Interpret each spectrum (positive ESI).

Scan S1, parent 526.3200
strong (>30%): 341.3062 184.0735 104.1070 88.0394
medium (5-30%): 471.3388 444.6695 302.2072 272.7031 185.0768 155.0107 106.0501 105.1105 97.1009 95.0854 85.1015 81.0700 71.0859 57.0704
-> By mass alone: 106.0501 C3H8NO3+, 104.1070 C5H14NO+, 97.1009 C7H13+, 95.0854 C7H11+, 88.0394 C3H6NO2+, 85.1015 C6H13+, 81.0700 C6H9+, 71.0859 C5H11+, 57.0704 C4H9+. Commonly read as 104.1070 (choline), though other structures fit. It comes off at 394 s.

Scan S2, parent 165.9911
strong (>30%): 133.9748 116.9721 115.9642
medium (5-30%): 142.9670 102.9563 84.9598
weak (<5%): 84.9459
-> Likely inorganic or metal-containing ion. It comes off at 395 s.

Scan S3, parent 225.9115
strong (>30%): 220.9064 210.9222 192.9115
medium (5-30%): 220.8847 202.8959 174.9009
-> Likely inorganic or metal-containing ion. It comes off at 397 s.

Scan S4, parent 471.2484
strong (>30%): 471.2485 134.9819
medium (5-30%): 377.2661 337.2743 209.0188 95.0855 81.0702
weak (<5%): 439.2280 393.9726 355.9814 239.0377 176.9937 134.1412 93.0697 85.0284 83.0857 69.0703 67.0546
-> Tentatively CCCCCC=CCC=CCCCCCCCC(=O)OCC(O)COP(=O)(O)OC or a related isomer (C22H41O7P, [M+Na]+). Class: Glycerophospholipids. It comes off at 398 s.
Fragment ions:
471.2485: C22H41NaO7P+ (precursor)
377.2661: C21H38NaO4+ loss of CH3O3P
337.2743: C21H37O3+
209.0188: C4H11NaO6P+
134.9819: CH5NaO4P+
95.0855: C7H11+
93.0697: C7H9+
85.0284: C4H5O2+
83.0857: C6H11+
81.0702: C6H9+
69.0703: C5H9+
67.0546: C5H7+
Ranked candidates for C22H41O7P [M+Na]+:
CCCCCC=CCC=CCCCCCCCC(=O)OCC(O)COP(=O)(O)OC, p=54%
CCCCCC=CCC=CCCCCCCCC(=O)OC(CO)COP(=O)(O)OC (in silico), p=6%
none of these, p=40%

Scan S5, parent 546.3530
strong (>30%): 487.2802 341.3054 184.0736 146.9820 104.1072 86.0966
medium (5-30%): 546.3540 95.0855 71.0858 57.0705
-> C26H54NNaO7P+; most likely C26H54NO7P as [M+Na]+. No structure assigned. Class: Glycerophospholipids. It comes off at 399 s.
Fragment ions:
546.3540: C26H54NNaO7P+ (precursor)
487.2802: C23H45NaO7P+ loss of C3H9N
341.3054: C21H41O3+
146.9820: C2H5NaO4P+
104.1072: C5H14NO+
95.0855: C7H11+
86.0966: C5H12N+
71.0858: C5H11+
57.0705: C4H9+

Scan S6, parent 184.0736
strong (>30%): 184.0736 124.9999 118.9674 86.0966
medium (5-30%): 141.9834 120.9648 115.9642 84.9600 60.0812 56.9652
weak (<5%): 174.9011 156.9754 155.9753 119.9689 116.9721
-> Best structure, with high confidence: Phosphocholine, C[N+](C)(C)CCOP(=O)([O-])O (C5H15NO4P, [M]+). This scan alone may not settle the call. It comes off at 400 s.
Fragment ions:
184.0736: C5H15NO4P+ (precursor)
124.9999: C2H6O4P+ loss of C3H9N
86.0966: C5H12N+ loss of H3PO4
60.0812: C3H10N+ protonated trimethylamine
Ranked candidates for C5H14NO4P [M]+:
Phosphocholine, C[N+](C)(C)CCOP(=O)([O-])O, p=90%
none of these, p=10%

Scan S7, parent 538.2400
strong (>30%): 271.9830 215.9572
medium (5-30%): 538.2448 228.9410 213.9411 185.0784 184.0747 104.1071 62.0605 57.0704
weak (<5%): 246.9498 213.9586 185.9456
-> By mass alone: 104.1071 C5H14NO+, 62.0605 C2H8NO+, 57.0704 C4H9+. Commonly read as 104.1071 (choline), though other structures fit. It comes off at 404 s.

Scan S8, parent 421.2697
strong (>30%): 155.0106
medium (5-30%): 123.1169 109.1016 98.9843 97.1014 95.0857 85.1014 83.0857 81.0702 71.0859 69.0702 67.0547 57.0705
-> Ion formula probably C21H42O6P+. Class: Glycerophospholipids. It comes off at 404 s.
Fragment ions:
155.0106: C3H8O5P+
123.1169: C9H15+
109.1016: C8H13+
98.9843: H4O4P+
97.1014: C7H13+
95.0857: C7H11+
85.1014: C6H13+
83.0857: C6H11+
81.0702: C6H9+
71.0859: C5H11+
69.0702: C5H9+
67.0547: C5H7+
57.0705: C4H9+
Ranked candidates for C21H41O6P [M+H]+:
CPA(18:0/0:0), CCCCCCCCCCCCCCCCCC(=O)OCC1COP(=O)(O)O1, p=41%
none of these, p=59%

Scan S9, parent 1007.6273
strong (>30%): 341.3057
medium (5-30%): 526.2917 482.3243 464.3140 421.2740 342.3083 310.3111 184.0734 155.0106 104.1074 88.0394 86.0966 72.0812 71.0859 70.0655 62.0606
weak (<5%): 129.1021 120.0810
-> By mass alone: 104.1074 C5H14NO+, 88.0394 C3H6NO2+, 86.0966 C5H12N+, 72.0812 C4H10N+, 71.0859 C5H11+, 70.0655 C4H8N+, 62.0606 C2H8NO+. It comes off at 405 s.

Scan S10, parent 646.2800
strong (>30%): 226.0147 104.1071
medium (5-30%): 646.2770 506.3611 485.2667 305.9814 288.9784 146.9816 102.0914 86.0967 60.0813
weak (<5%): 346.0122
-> By mass alone: 104.1071 C5H14NO+, 102.0914 C5H12NO+, 86.0967 C5H12N+, 60.0813 C3H10N+. Commonly read as 104.1071 (choline), 86.0967 (leucine or isoleucine immonium), though other structures fit. It comes off at 407 s.

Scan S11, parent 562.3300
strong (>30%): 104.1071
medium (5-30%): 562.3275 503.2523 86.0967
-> A weak lead: LPC 18:0, C26H54NO7P, [M+K]+. It comes off at 408 s.
Fragment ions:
562.3275: C26H54KNO7P+ (precursor)
503.2523: C23H45KO7P+ loss of C3H9N
104.1071: C5H14NO+
86.0967: C5H12N+

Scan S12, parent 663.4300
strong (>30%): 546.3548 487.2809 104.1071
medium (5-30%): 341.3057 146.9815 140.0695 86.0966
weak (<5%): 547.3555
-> By mass alone: 104.1071 C5H14NO+, 86.0966 C5H12N+. Commonly read as 104.1071 (choline), though other structures fit. It comes off at 408 s.

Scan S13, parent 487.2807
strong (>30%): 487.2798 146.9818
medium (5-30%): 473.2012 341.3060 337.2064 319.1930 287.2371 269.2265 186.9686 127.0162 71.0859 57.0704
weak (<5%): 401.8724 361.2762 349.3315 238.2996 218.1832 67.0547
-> Ion formula probably C23H45NaO7P+. It comes off at 408 s.
Fragment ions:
487.2798: C23H45NaO7P+ (precursor)
341.3060: C21H41O3+
287.2371: C20H31O+
269.2265: C20H29+
146.9818: C2H5NaO4P+
71.0859: C5H11+
67.0547: C5H7+
57.0704: C4H9+
Ranked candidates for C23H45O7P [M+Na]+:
CCCCCCCCCCCCCCCCCC(=O)OCC(O)COP1(=O)OCCO1 (in silico), p=14%
none of these, p=86%

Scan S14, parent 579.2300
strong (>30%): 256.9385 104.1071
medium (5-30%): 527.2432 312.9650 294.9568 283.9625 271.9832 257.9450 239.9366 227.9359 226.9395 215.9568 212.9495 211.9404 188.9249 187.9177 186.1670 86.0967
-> By mass alone: 104.1071 C5H14NO+, 86.0967 C5H12N+. Commonly read as 104.1071 (choline), though other structures fit. It comes off at 410 s.

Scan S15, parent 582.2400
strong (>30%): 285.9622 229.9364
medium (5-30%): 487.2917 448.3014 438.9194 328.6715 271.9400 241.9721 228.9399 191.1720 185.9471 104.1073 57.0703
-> By mass alone: 104.1073 C5H14NO+, 57.0703 C4H9+. Commonly read as 104.1073 (choline), though other structures fit. It comes off at 411 s.

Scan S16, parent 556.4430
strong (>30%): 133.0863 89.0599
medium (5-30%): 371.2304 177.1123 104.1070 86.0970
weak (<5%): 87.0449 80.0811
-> [M+NH4]+ of C28H58O9; probably Octaethylene glycol monododecyl ether, CCCCCCCCCCCCOCCOCCOCCOCCOCCOCCOCCOCCO or a near isomer. It comes off at 412 s.
Fragment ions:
177.1123: C8H17O4+
133.0863: C6H13O3+
89.0599: C4H9O2+
87.0449: C4H7O2+
Ranked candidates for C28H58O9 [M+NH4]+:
Octaethylene glycol monododecyl ether, CCCCCCCCCCCCOCCOCCOCCOCCOCCOCCOCCOCCO, p=74%
none of these, p=26%

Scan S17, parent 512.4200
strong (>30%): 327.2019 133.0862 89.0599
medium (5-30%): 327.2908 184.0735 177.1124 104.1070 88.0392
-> By mass alone: 133.0862 C6H13O3+, 104.1070 C5H14NO+, 89.0599 C4H9O2+, 88.0392 C3H6NO2+. Commonly read as 133.0862 (polyethylene glycol unit), 89.0599 (polyethylene glycol unit), though other structures fit. It comes off at 413 s.

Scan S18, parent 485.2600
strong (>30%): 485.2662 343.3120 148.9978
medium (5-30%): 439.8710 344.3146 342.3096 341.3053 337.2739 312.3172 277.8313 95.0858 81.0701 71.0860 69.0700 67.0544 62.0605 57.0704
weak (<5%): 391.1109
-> By mass alone: 95.0858 C7H11+, 81.0701 C6H9+, 71.0860 C5H11+, 69.0700 C5H9+, 67.0544 C5H7+, 62.0605 C2H8NO+, 57.0704 C4H9+. It comes off at 413 s.

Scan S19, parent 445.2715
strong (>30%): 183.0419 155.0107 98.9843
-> Ion formula probably C25H42KO4+. Another ion of the same compound would help confirm this. It comes off at 413 s.
Fragment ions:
183.0419: C7H12KO3+
155.0107: C5H8KO3+
98.9843: C2H4KO2+

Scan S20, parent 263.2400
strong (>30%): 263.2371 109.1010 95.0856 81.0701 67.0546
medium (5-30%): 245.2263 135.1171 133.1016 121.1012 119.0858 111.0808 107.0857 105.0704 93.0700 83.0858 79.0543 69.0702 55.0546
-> Ion formula probably C18H31O+. It comes off at 414 s.
Fragment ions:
263.2371: C18H31O+ (precursor)
245.2263: C18H29+ loss of H2O
135.1171: C10H15+
133.1016: C10H13+
121.1012: C9H13+
119.0858: C9H11+
111.0808: C7H11O+
109.1010: C8H13+
107.0857: C8H11+
105.0704: C8H9+
95.0856: C7H11+
93.0700: C7H9+
83.0858: C6H11+
81.0701: C6H9+
79.0543: C6H7+
69.0702: C5H9+
67.0546: C5H7+
55.0546: C4H7+

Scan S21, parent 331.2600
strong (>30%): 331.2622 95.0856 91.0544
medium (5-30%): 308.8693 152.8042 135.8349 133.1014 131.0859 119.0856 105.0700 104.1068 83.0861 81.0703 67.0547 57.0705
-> Ion formula probably C20H36NaO2+. Another ion of the same compound would help confirm this. It comes off at 415 s.
Fragment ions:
331.2622: C20H36NaO2+ (precursor)
133.1014: C10H13+
131.0859: C10H11+
119.0856: C9H11+
105.0700: C8H9+
95.0856: C7H11+
91.0544: C7H7+
83.0861: C6H11+
81.0703: C6H9+
67.0547: C5H7+
57.0705: C4H9+

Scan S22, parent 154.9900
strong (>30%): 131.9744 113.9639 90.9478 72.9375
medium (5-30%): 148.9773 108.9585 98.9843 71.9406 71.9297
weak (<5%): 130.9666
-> Likely inorganic or metal-containing ion. It comes off at 416 s.

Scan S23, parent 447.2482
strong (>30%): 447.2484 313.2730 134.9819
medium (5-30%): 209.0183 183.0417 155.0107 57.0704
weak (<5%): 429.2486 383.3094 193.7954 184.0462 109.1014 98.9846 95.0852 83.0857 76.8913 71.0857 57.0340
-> Tentatively CCCCCCCCCCCCCCCC(=O)OCC(O)COP(=O)(O)OC or a related isomer (C20H41O7P, [M+Na]+). Class: Glycerophospholipids. It comes off at 417 s.
Fragment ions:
447.2484: C20H41NaO7P+ (precursor)
313.2730: C19H37O3+
209.0183: C4H11NaO6P+
134.9819: CH5NaO4P+
109.1014: C8H13+
95.0852: C7H11+
83.0857: C6H11+
71.0857: C5H11+
57.0704: C4H9+
57.0340: C3H5O+
Ranked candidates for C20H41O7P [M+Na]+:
CCCCCCCCCCCCCCCC(=O)OCC(O)COP(=O)(O)OC, p=55%
CCCCCCCCCCCCCCCC(=O)OC(CO)COP(=O)(O)OC (in silico), p=5%
none of these, p=40%

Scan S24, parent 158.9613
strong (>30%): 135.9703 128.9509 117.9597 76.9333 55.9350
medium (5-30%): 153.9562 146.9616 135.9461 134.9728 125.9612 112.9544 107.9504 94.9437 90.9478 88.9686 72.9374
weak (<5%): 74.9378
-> Likely inorganic or metal-containing ion. It comes off at 418 s.

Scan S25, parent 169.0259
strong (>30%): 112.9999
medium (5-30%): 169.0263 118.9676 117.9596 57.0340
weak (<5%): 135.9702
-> C4H10O5P+; most likely C4H9O5P as [M+H]+. No structure assigned. Class: Organic phosphoric acids and derivatives. This scan alone may not settle the call. It comes off at 420 s.
Fragment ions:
169.0263: C4H10O5P+ (precursor)
112.9999: CH6O4P+ loss of C3H4O
57.0340: C3H5O+
Ranked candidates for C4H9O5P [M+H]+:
methyl oxiran-2-ylmethyl hydrogen phosphate, COP(=O)(O)OCC1CO1, p=12%
COP1(=O)OCC(O)CO1, p=3%
none of these, p=85%

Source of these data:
Organism: Mus musculus
Acquired on: Q Exactive
Study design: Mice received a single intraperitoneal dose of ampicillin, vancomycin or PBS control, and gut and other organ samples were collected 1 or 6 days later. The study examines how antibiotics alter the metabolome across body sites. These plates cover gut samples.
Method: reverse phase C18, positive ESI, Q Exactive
Extract: methanol-water (1:1)
Study: ABX 3D Mouse Plates 1-16
MassIVE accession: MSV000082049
